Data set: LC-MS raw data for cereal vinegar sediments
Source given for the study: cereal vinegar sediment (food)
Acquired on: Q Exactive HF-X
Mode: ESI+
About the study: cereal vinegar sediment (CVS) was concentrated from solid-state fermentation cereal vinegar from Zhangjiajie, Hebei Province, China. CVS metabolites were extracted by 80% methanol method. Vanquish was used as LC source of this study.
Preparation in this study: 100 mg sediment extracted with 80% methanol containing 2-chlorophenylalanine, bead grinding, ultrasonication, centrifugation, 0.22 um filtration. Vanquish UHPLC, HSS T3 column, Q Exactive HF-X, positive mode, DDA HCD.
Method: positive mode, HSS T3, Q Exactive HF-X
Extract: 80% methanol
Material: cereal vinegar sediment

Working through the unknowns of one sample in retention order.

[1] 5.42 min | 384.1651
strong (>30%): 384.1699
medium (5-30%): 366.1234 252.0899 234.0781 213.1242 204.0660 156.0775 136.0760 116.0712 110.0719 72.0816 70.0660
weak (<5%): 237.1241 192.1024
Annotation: By mass alone: 156.0775 C6H10N3O2+, 136.0760 C8H10NO+, 116.0712 C5H10NO2+, 110.0719 C5H8N3+, 72.0816 C4H10N+, 70.0660 C4H8N+. Commonly read as 136.0760 (tyrosine immonium), 110.0719 (histidine immonium), 70.0660 (proline immonium), though other structures fit. No formula scored well. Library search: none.

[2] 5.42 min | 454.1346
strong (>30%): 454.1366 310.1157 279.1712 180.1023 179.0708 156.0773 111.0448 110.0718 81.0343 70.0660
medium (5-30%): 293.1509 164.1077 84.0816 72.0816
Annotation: By mass alone: 164.1077 C10H14NO+, 156.0773 C6H10N3O2+, 111.0448 C6H7O2+, 110.0718 C5H8N3+, 84.0816 C5H10N+, 81.0343 C5H5O+, 72.0816 C4H10N+, 70.0660 C4H8N+. Commonly read as 110.0718 (histidine immonium), 84.0816 (lysine or pipecolate immonium), 70.0660 (proline immonium), though other structures fit. No formula scored well. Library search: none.

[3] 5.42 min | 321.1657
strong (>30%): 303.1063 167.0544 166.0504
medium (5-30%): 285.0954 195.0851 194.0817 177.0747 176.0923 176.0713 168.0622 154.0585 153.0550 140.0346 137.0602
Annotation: Ion formula probably C13H25N2O7+. Another ion of the same compound would help confirm this.

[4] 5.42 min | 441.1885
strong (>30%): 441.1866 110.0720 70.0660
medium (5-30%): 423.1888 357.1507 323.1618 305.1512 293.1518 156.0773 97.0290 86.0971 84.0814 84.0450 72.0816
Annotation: By mass alone: 156.0773 C6H10N3O2+, 110.0720 C5H8N3+, 97.0290 C5H5O2+, 86.0971 C5H12N+, 84.0814 C5H10N+, 84.0450 C4H6NO+, 72.0816 C4H10N+, 70.0660 C4H8N+. Commonly read as 110.0720 (histidine immonium), 86.0971 (leucine or isoleucine immonium), 84.0814 (lysine or pipecolate immonium), though other structures fit. No formula scored well. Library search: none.

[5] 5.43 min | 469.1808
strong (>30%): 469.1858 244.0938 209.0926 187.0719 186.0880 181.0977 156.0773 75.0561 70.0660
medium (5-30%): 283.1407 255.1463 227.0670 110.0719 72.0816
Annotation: By mass alone: 156.0773 C6H10N3O2+, 110.0719 C5H8N3+, 75.0561 C2H7N2O+, 72.0816 C4H10N+, 70.0660 C4H8N+. Commonly read as 110.0719 (histidine immonium), 70.0660 (proline immonium), though other structures fit. No formula scored well. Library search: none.

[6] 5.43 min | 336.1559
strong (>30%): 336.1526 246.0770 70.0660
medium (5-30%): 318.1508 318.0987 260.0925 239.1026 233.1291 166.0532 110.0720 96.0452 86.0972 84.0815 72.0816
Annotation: Tentative formulas, best first: C16H22N3O5+ 0.64. If right, neutral C16H21N3O5, [M+H]+. Under C16H22N3O5+: assigned ions: 260.0925 C14H14NO4+, 246.0770 C13H12NO4+, 233.1291 C13H17N2O2+, 110.0720 C5H8N3+, 96.0452 C5H6NO+, 86.0972 C5H12N+, 84.0815 C5H10N+, 72.0816 C4H10N+, 70.0660 C4H8N+. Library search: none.

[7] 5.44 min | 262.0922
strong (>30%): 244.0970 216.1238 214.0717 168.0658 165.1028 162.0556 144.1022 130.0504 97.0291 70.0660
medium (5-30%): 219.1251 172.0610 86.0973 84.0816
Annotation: Ion formula probably C10H16NO7+.
Assigned peaks: m/z 214.0717 C9H12NO5+ loss of CH4O2 | m/z 172.0610 C7H10NO4+ loss of C3H6O3 | m/z 168.0658 C8H10NO3+ loss of C2H6O4 | m/z 162.0556 C9H8NO2+ loss of CH8O5 | m/z 144.1022 C7H14NO2+ loss of C3H2O5 | m/z 130.0504 C5H8NO3+ loss of C5H8O4 | m/z 97.0291 C5H5O2+ loss of C5H11NO5 | m/z 86.0973 C5H12N+ loss of C5H4O7 | m/z 84.0816 C5H10N+ loss of C5H6O7 | m/z 70.0660 C4H8N+ loss of C6H8O7

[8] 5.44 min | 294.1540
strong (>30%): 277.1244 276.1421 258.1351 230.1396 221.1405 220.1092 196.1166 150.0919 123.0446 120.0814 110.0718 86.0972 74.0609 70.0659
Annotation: Likely formula C12H23NO7 ([M+H]+, ion C12H24NO7+).
Assigned peaks: m/z 258.1351 C12H20NO5+ loss of 2 H2O | m/z 230.1396 C11H20NO4+ loss of CH2O2 + H2O | m/z 150.0919 C9H12NO+ loss of C3H12O6 | m/z 123.0446 C7H7O2+ loss of C5H17NO5 | m/z 120.0814 C8H10N+ loss of C4H14O7 | m/z 86.0972 C5H12N+ | m/z 74.0609 C3H8NO+ | m/z 70.0659 C4H8N+

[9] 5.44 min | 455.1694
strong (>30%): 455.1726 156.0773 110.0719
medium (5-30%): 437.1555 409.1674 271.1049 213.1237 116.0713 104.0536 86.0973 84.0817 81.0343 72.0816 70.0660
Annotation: By mass alone: 156.0773 C6H10N3O2+, 116.0713 C5H10NO2+, 110.0719 C5H8N3+, 86.0973 C5H12N+, 84.0817 C5H10N+, 81.0343 C5H5O+, 72.0816 C4H10N+, 70.0660 C4H8N+. Commonly read as 110.0719 (histidine immonium), 70.0660 (proline immonium), though other structures fit. No formula scored well. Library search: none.

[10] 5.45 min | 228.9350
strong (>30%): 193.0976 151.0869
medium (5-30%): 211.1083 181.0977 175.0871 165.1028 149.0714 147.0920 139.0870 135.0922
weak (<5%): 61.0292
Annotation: No formula scored well. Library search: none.

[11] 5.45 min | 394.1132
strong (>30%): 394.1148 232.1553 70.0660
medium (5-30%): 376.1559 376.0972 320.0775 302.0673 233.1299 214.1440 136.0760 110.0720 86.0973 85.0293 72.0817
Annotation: By mass alone: 136.0760 C8H10NO+, 110.0720 C5H8N3+, 86.0973 C5H12N+, 85.0293 C4H5O2+, 72.0817 C4H10N+, 70.0660 C4H8N+. Commonly read as 136.0760 (tyrosine immonium), 110.0720 (histidine immonium), 86.0973 (leucine or isoleucine immonium), though other structures fit. No formula scored well. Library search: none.

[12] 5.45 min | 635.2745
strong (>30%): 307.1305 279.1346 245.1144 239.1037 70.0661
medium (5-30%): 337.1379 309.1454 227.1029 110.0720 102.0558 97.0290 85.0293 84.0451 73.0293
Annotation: By mass alone: 110.0720 C5H8N3+, 102.0558 C4H8NO2+, 97.0290 C5H5O2+, 85.0293 C4H5O2+, 84.0451 C4H6NO+, 73.0293 C3H5O2+, 70.0661 C4H8N+. Commonly read as 110.0720 (histidine immonium), 84.0451 (glutamate or glutamine fragment), 70.0661 (proline immonium), though other structures fit. No formula scored well. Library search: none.

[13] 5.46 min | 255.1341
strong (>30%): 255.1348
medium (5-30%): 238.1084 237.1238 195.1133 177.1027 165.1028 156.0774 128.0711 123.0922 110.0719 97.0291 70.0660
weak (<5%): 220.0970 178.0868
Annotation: Ion formula probably C12H19N2O4+.
Assigned peaks: m/z 255.1348 C12H19N2O4+ precursor | m/z 238.1084 C12H16NO4+ loss of NH3 | m/z 237.1238 C12H17N2O3+ loss of H2O | m/z 220.0970 C12H14NO3+ loss of H2O + NH3 | m/z 195.1133 C10H15N2O2+ loss of C2H4O2 | m/z 178.0868 C10H12NO2+ loss of C2H7NO2 | m/z 177.1027 C10H13N2O+ loss of C2H6O3 | m/z 165.1028 C9H13N2O+ loss of C3H6O3 | m/z 128.0711 C6H10NO2+ loss of C6H9NO2 | m/z 123.0922 C7H11N2+ loss of C5H8O4 | m/z 97.0291 C5H5O2+ loss of C7H14N2O2 | m/z 70.0660 C4H8N+ loss of C8H11NO4

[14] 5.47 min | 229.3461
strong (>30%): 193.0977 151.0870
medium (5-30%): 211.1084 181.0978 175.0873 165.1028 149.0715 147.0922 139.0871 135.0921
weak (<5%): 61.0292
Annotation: No formula scored well. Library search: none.

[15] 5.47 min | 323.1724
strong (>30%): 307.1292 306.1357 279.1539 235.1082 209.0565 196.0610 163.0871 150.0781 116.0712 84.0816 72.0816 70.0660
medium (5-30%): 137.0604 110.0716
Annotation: By mass alone: 150.0781 C6H8N5+, 116.0712 C5H10NO2+, 110.0716 C5H8N3+, 84.0816 C5H10N+, 72.0816 C4H10N+, 70.0660 C4H8N+. Commonly read as 110.0716 (histidine immonium), 84.0816 (lysine or pipecolate immonium), 70.0660 (proline immonium), though other structures fit. No formula scored well. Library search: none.

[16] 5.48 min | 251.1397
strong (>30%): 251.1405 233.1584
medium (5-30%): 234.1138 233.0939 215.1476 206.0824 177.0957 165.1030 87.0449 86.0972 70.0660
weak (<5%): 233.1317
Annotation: By mass alone: 165.1030 C9H13N2O+, 87.0449 C4H7O2+, 86.0972 C5H12N+, 70.0660 C4H8N+. No formula scored well. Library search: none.

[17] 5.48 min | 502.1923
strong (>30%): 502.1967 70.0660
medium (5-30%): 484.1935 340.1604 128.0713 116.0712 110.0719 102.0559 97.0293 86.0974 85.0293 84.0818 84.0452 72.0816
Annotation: By mass alone: 128.0713 C6H10NO2+, 116.0712 C5H10NO2+, 110.0719 C5H8N3+, 102.0559 C4H8NO2+, 97.0293 C5H5O2+, 86.0974 C5H12N+, 85.0293 C4H5O2+, 84.0818 C5H10N+, 84.0452 C4H6NO+, 72.0816 C4H10N+, 70.0660 C4H8N+. Commonly read as 110.0719 (histidine immonium), 86.0974 (leucine or isoleucine immonium), 84.0818 (lysine or pipecolate immonium), though other structures fit. No formula scored well. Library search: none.

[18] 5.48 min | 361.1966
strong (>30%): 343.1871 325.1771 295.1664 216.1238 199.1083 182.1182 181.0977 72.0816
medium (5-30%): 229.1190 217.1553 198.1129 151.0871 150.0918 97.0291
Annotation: Ion formula probably C16H29N2O7+.
Assigned peaks: m/z 343.1871 C16H27N2O6+ loss of H2O | m/z 325.1771 C16H25N2O5+ loss of 2 H2O | m/z 295.1664 C15H23N2O4+ loss of CH6O3 | m/z 229.1190 C10H17N2O4+ loss of C6H12O3 | m/z 217.1553 C10H21N2O3+ loss of C6H8O4 | m/z 216.1238 C10H18NO4+ loss of C6H11NO3 | m/z 199.1083 C9H15N2O3+ loss of C7H14O4 | m/z 198.1129 C10H16NO3+ loss of C6H13NO4 | m/z 182.1182 C10H16NO2+ loss of C6H13NO5 | m/z 181.0977 C9H13N2O2+ loss of C7H16O5 | m/z 151.0871 C8H11N2O+ | m/z 150.0918 C9H12NO+ | m/z 97.0291 C5H5O2+ | m/z 72.0816 C4H10N+

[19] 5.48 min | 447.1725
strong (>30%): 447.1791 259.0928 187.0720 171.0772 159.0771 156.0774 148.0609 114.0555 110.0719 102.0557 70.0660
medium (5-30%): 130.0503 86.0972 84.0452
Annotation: By mass alone: 171.0772 C7H11N2O3+, 159.0771 C6H11N2O3+, 156.0774 C6H10N3O2+, 130.0503 C5H8NO3+, 114.0555 C5H8NO2+, 110.0719 C5H8N3+, 102.0557 C4H8NO2+, 86.0972 C5H12N+, 84.0452 C4H6NO+, 70.0660 C4H8N+. Commonly read as 110.0719 (histidine immonium), 86.0972 (leucine or isoleucine immonium), 84.0452 (glutamate or glutamine fragment), though other structures fit. Tentative formulas, best first: C17H27N4O10+ 0.21. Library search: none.

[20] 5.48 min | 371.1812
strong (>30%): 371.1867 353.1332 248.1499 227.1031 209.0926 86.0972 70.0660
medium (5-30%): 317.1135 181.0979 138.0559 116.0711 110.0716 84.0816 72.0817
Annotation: By mass alone: 138.0559 C7H8NO2+, 116.0711 C5H10NO2+, 110.0716 C5H8N3+, 86.0972 C5H12N+, 84.0816 C5H10N+, 72.0817 C4H10N+, 70.0660 C4H8N+. Commonly read as 110.0716 (histidine immonium), 86.0972 (leucine or isoleucine immonium), 84.0816 (lysine or pipecolate immonium), though other structures fit. No formula scored well. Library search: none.

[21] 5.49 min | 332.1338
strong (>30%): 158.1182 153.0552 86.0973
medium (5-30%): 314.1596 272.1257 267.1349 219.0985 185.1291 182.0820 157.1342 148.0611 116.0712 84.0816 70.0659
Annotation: Ion formula probably C14H22NO8+.
Assigned peaks: m/z 182.0820 C9H12NO3+ loss of C5H10O5 | m/z 158.1182 C8H16NO2+ loss of C6H6O6 | m/z 153.0552 C8H9O3+ loss of C6H13NO5 | m/z 148.0611 C5H10NO4+ loss of C9H12O4 | m/z 116.0712 C5H10NO2+ | m/z 86.0973 C5H12N+ | m/z 84.0816 C5H10N+ | m/z 70.0659 C4H8N+

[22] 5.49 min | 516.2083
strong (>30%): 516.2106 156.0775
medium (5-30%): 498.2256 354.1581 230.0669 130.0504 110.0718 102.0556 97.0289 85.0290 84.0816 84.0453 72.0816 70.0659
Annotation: Mass differences fit C6H10O5 to 354.1581. By mass alone: 156.0775 C6H10N3O2+, 130.0504 C5H8NO3+, 110.0718 C5H8N3+, 102.0556 C4H8NO2+, 97.0289 C5H5O2+, 85.0290 C4H5O2+, 84.0816 C5H10N+, 84.0453 C4H6NO+, 72.0816 C4H10N+, 70.0659 C4H8N+. Commonly read as 110.0718 (histidine immonium), 84.0816 (lysine or pipecolate immonium), 84.0453 (glutamate or glutamine fragment), though other structures fit. No formula scored well. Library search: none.

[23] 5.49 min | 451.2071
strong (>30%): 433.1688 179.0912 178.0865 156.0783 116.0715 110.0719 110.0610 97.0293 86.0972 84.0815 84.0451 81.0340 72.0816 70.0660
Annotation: By mass alone: 116.0715 C5H10NO2+, 110.0719 C5H8N3+, 110.0610 C6H8NO+, 97.0293 C5H5O2+, 86.0972 C5H12N+, 84.0815 C5H10N+, 84.0451 C4H6NO+, 81.0340 C5H5O+, 72.0816 C4H10N+, 70.0660 C4H8N+. Commonly read as 110.0719 (histidine immonium), 86.0972 (leucine or isoleucine immonium), 84.0815 (lysine or pipecolate immonium), though other structures fit. No formula scored well. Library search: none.

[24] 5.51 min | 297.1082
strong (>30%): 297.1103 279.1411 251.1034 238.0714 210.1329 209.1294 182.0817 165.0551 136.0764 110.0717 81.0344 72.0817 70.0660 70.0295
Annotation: Likely formula C13H16N2O6 ([M+H]+, ion C13H17N2O6+).
Ranked candidates for C13H16N2O6 [M+H]+: Aspartyltyrosine, NC(CC(=O)O)C(=O)NC(Cc1ccc(O)cc1)C(=O)O, p=0.30 | NC(CC(=O)NC(Cc1ccc(O)cc1)C(=O)O)C(=O)O, p=0.06 | none of these, p=0.64
Assigned peaks: m/z 297.1103 C13H17N2O6+ precursor | m/z 251.1034 C12H15N2O4+ loss of CH2O2 | m/z 238.0714 C11H12NO5+ loss of C2H5NO | m/z 209.1294 C11H17N2O2+ loss of C2O4 | m/z 182.0817 C9H12NO3+ loss of C4H5NO3 | m/z 165.0551 C9H9O3+ loss of C4H8N2O3 | m/z 136.0764 C8H10NO+ loss of C5H7NO5 | m/z 81.0344 C5H5O+ | m/z 72.0817 C4H10N+ | m/z 70.0660 C4H8N+ | m/z 70.0295 C3H4NO+

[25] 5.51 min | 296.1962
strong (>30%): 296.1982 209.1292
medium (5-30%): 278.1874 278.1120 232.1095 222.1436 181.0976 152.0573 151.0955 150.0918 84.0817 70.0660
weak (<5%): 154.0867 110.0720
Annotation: Mass differences fit H2O to 278.1874. Tentative formulas, best first: C15H26N3O3+ 0.73. If right, neutral C15H25N3O3, [M+H]+. Under C15H26N3O3+: fragment formulas: 278.1874 C15H24N3O2+, 209.1292 C11H17N2O2+, 181.0976 C9H13N2O2+, 154.0867 C8H12NO2+, 150.0918 C9H12NO+, 110.0720 C5H8N3+, 84.0817 C5H10N+, 70.0660 C4H8N+. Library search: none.

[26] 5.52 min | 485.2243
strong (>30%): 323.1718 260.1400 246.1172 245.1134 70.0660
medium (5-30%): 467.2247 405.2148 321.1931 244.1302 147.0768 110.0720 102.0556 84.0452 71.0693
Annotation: By mass alone: 147.0768 C5H11N2O3+, 110.0720 C5H8N3+, 102.0556 C4H8NO2+, 84.0452 C4H6NO+, 70.0660 C4H8N+. Commonly read as 84.0452 (glutamate or glutamine fragment), 70.0660 (proline immonium), though other structures fit. Tentative formulas, best first: C21H33N4O9+ 0.11. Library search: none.

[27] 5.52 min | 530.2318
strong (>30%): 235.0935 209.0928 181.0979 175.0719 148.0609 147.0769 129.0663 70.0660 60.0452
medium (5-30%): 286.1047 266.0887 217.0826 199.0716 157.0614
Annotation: By mass alone: 157.0614 C6H9N2O3+, 147.0769 C5H11N2O3+, 129.0663 C5H9N2O2+, 70.0660 C4H8N+, 60.0452 C2H6NO+. Commonly read as 70.0660 (proline immonium), though other structures fit. Tentative formulas, best first: C27H36N3O6S+ 0.30. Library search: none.

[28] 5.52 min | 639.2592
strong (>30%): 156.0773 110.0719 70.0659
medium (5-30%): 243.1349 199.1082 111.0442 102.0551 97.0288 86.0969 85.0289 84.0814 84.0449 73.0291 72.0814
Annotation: By mass alone: 156.0773 C6H10N3O2+, 110.0719 C5H8N3+, 102.0551 C4H8NO2+, 97.0288 C5H5O2+, 86.0969 C5H12N+, 85.0289 C4H5O2+, 84.0814 C5H10N+, 84.0449 C4H6NO+, 73.0291 C3H5O2+, 72.0814 C4H10N+, 70.0659 C4H8N+. Commonly read as 110.0719 (histidine immonium), 84.0449 (glutamate or glutamine fragment), 70.0659 (proline immonium), though other structures fit. No formula scored well. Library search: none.

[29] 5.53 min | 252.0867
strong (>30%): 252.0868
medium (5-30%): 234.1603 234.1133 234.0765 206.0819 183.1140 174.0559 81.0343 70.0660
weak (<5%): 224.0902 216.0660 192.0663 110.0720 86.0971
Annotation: The ion is C12H14NO5+. A better scan would help confirm this.
Assigned peaks: m/z 252.0868 C12H14NO5+ precursor | m/z 234.0765 C12H12NO4+ loss of H2O | m/z 216.0660 C12H10NO3+ loss of 2 H2O | m/z 206.0819 C11H12NO3+ loss of CH2O2 | m/z 192.0663 C10H10NO3+ loss of C2H4O2 | m/z 174.0559 C10H8NO2+ loss of C2H6O3 | m/z 81.0343 C5H5O+ loss of C7H9NO4 | m/z 70.0660 C4H8N+ loss of C8H6O5
